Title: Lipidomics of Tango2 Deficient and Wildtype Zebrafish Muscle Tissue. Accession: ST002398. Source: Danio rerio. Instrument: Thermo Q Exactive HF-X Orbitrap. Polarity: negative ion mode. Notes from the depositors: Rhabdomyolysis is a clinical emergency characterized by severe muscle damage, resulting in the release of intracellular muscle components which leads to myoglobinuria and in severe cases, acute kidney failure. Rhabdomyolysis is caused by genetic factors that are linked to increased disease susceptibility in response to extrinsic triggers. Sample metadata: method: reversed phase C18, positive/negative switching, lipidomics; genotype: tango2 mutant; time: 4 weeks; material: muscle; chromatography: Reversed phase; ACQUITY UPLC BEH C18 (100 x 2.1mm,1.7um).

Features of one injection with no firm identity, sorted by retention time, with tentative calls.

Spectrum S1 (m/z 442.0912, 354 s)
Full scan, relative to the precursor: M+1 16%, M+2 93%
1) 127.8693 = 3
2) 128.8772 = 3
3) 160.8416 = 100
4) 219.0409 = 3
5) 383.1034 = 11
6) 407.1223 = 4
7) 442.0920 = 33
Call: Likely inorganic or metal-containing ion. A better scan would help confirm this. (p = 0.78)

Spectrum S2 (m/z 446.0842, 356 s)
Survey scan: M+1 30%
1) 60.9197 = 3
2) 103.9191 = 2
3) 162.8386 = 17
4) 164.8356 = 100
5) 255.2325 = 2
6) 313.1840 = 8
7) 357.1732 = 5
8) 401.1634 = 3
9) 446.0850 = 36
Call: Likely inorganic or metal-containing ion. (p = 0.80)

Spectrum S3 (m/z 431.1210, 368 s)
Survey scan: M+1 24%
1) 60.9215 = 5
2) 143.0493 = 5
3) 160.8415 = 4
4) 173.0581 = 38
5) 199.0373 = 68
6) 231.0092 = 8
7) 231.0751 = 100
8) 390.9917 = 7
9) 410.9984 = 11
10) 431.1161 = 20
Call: Tentative formulas, best first: C19H19N4O8- (score 0.49, explains 64%).

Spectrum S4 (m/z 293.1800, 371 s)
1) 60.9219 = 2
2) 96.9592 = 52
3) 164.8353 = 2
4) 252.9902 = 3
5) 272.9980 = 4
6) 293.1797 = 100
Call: Ion C14H29O4S-, likely [M-H]- of C14H30O4S; structure open.

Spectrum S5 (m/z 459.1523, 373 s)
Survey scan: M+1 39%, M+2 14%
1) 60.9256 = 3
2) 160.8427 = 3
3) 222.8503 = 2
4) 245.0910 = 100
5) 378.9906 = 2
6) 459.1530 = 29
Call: Tentative formulas, best first: C21H23N4O8- (score 0.24, explains 42%).

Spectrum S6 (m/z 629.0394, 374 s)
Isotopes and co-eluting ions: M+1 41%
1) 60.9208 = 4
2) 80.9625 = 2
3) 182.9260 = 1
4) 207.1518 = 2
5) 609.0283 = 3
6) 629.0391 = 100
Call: Likely inorganic or metal-containing ion. (p = 0.65)

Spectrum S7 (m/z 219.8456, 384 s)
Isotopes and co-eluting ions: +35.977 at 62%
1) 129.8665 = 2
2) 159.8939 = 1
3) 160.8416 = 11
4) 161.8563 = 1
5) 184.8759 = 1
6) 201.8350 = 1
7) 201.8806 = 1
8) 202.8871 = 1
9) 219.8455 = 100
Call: Likely inorganic or metal-containing ion. (p = 0.80)

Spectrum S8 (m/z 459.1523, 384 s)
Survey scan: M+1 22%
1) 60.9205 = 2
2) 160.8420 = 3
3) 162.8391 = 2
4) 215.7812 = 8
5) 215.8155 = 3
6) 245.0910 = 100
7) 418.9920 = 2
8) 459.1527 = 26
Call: Tentative formulas, best first: C21H23N4O8- (score 0.20, explains 35%).

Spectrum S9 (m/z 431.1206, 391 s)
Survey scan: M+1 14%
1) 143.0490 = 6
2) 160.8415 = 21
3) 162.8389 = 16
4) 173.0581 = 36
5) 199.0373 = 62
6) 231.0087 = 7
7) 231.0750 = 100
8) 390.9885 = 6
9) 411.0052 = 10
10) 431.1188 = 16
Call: Tentative formulas, best first: C19H19N4O8- (score 0.09, explains 60%).

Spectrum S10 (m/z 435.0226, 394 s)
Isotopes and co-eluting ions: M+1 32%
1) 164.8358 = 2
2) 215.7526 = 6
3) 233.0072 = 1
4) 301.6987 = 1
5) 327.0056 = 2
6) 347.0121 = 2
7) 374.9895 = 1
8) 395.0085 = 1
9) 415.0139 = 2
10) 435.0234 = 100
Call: Likely inorganic or metal-containing ion. A better scan would help confirm this. (p = 0.78)

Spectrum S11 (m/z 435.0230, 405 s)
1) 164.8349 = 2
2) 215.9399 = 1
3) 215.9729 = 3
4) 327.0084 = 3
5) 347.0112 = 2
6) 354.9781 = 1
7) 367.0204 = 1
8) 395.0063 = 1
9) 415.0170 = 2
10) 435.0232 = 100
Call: Likely inorganic or metal-containing ion. A better scan would help confirm this. (p = 0.78)

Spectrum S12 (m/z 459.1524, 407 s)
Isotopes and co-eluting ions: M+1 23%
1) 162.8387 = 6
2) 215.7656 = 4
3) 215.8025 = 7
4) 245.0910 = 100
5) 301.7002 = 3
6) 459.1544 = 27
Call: Tentative formulas, best first: C21H23N4O8- (score 0.29, explains 41%).

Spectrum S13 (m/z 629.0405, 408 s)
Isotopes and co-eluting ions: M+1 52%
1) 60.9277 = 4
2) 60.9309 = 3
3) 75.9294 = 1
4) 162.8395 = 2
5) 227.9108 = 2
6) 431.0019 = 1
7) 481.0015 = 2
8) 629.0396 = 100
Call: Likely inorganic or metal-containing ion. (p = 0.65)

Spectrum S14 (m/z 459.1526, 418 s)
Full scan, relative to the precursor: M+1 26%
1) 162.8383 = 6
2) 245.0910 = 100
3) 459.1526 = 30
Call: Tentative formulas, best first: C21H23N4O8- (score 0.29, explains 41%).

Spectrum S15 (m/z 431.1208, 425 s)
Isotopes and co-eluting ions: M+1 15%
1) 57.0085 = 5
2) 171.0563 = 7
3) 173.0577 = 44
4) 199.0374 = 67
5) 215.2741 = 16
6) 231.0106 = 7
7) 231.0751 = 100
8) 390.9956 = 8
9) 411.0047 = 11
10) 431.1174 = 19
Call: Fragments with one fitting formula: 173.0577 C6H9N2O4-. Tentative formulas, best first: C19H19N4O8- (score 0.22, explains 67%).

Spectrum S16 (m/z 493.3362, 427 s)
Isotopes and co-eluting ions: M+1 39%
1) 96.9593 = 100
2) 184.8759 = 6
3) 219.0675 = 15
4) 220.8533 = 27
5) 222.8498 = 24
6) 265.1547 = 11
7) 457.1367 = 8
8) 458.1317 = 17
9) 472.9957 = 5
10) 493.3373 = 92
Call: Best ion formula, uncertain: C29H49O4S-.

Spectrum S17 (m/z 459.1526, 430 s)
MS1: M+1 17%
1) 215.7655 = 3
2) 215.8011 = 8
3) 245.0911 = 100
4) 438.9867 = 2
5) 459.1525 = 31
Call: Tentative formulas, best first: C21H23N4O8- (score 0.27, explains 48%).

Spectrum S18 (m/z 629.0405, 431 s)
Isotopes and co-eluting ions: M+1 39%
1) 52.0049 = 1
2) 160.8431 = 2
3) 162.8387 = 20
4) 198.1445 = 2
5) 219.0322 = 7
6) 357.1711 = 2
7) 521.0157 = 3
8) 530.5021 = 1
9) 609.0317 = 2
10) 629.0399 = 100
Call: Likely inorganic or metal-containing ion. (p = 0.80)

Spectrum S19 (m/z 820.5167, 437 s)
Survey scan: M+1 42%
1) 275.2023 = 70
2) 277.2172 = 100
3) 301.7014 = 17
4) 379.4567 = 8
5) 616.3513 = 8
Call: Probably PC 36:7, C44H74NO8P, as [M+HCOO]-. (p = 0.81)

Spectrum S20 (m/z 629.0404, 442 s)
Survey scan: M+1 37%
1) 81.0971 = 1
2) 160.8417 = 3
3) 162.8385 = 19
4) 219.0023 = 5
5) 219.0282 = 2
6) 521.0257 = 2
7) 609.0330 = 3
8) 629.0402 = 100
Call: Likely inorganic or metal-containing ion. (p = 0.80)

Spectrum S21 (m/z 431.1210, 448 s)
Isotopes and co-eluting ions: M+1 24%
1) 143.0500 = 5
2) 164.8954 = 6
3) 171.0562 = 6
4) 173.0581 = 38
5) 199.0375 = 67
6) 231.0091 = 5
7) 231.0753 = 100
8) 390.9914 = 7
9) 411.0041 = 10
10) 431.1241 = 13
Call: Tentative formulas, best first: C19H19N4O8- (score 0.31, explains 55%).

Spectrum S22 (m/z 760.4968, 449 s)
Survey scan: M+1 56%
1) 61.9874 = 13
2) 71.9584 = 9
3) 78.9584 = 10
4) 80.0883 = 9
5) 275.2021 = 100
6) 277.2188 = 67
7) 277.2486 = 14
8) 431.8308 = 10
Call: Best ion formula, uncertain: C43H71NO8P-. This ion alone may not settle the call. (p = 0.72)

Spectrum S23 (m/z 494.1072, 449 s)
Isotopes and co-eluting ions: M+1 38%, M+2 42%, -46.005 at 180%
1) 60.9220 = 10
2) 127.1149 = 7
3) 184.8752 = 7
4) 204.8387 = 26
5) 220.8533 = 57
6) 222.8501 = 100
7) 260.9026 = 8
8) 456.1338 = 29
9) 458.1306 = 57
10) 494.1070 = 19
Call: Likely inorganic or metal-containing ion. (p = 0.80)

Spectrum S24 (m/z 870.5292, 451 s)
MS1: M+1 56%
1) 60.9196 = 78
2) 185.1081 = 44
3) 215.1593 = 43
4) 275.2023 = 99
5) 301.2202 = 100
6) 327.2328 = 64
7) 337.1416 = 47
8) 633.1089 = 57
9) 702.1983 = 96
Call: Probably PC 40:10, C48H76NO8P, as [M+HCOO]-. Some main peaks are unassigned, so the spectrum may be mixed.

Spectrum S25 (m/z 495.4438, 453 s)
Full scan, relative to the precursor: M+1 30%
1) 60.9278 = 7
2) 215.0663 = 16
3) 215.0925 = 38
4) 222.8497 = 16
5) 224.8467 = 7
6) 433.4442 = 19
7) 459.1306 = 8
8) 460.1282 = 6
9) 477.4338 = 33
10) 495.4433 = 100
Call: Mass differences fit H2O to 477.4338. Best ion formula, uncertain: C31H59O4-.

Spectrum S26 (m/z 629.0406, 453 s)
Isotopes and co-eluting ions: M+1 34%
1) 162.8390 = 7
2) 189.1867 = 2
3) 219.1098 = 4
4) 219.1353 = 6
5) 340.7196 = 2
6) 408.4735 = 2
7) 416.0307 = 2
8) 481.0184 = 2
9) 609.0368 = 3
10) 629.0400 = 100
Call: Likely inorganic or metal-containing ion. A better scan would help confirm this. (p = 0.78)

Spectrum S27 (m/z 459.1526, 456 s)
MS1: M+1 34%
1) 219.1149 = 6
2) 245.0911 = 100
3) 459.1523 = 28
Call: Tentative formulas, best first: C21H23N4O8- (score 0.32, explains 80%).

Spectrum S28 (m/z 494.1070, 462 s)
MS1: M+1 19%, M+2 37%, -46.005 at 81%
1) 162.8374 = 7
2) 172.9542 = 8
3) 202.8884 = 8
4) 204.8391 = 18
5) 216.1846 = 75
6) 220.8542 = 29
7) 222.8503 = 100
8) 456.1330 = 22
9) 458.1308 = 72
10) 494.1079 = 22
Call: Likely inorganic or metal-containing ion. (p = 0.80)

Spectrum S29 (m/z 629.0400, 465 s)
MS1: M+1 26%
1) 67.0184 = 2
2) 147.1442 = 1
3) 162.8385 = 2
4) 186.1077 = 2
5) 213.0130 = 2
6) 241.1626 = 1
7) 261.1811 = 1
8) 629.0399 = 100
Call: Likely inorganic or metal-containing ion. A better scan would help confirm this. (p = 0.78)

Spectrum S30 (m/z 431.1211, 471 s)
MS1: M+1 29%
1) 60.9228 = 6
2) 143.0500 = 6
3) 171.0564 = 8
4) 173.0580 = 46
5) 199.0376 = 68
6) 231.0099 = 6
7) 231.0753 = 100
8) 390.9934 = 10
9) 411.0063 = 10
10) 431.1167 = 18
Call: Tentative formulas, best first: C19H19N4O8- (score 0.40, explains 65%).

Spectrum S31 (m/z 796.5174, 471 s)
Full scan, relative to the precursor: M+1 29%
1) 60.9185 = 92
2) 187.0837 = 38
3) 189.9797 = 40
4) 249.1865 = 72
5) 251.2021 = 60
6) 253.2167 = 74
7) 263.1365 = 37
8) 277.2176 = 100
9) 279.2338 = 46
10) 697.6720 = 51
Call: Best ion formula, uncertain: C43H75NO10P-.

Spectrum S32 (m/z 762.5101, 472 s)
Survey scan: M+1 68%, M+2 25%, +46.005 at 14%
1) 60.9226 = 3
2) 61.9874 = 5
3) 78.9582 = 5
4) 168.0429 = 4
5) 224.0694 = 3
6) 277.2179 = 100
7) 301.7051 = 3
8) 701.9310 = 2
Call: Ion C43H73NO8P-, likely [M-H]- of C43H74NO8P; structure open. Class: Glycerophospholipids. (p = 0.86).
Candidates for C43H74NO8P [M-H]-, with the chance of each: CCC=CCC=CCC=CCCCCCCCC(=O)OCC(COP(=O)(O)OCCN(C)C)OC(=O)CCCCC=CCC=CCC=CCCCCC, p=11% | something else, p=89%

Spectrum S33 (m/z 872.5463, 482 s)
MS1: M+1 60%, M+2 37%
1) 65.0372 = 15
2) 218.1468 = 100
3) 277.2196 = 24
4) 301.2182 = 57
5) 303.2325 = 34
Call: Best ion formula, uncertain: C49H79NO10P-. Some main peaks are unassigned, so the spectrum may be mixed.

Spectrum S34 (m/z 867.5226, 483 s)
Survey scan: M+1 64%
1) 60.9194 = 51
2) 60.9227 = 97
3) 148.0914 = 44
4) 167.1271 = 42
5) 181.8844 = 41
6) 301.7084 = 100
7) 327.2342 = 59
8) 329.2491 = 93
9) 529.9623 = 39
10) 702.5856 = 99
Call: Best ion formula, uncertain: C50H76O10P-. A better scan would help confirm this. Some main peaks are unassigned, so the spectrum may be mixed.
